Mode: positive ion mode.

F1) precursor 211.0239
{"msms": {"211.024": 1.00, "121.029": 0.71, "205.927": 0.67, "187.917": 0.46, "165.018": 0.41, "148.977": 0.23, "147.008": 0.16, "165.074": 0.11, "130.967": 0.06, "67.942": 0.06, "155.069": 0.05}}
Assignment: The ion is C9H7O6+. Elutes at 68 s.

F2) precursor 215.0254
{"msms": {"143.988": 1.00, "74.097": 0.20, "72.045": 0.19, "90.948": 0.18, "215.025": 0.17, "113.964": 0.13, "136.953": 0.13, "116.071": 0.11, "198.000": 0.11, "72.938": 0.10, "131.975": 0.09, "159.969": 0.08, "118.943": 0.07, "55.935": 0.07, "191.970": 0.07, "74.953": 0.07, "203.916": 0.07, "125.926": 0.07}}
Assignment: Likely inorganic or metal-containing ion. Confidence 0.80. Elutes at 76 s.

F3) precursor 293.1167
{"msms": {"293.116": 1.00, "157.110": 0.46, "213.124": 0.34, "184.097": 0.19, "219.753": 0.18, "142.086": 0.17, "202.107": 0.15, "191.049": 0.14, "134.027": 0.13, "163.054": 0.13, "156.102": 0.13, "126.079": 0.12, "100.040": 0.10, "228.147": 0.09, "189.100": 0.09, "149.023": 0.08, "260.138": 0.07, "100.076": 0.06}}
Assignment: By mass alone: 149.023 C8H5O3+, 142.086 C7H12NO2+, 100.076 C5H10NO+. Elutes at 78 s.

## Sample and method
Organism or sample type: Saccharina latissima
MS platform: Q Exactive HF
Preparation in this study: Seawater extracted on PPL solid phase cartridges; algal tissue extracts; LC-MS/MS on Q Exactive HF.
Sample: setting: kelp forest site 1; material: algal tissue extract
Title: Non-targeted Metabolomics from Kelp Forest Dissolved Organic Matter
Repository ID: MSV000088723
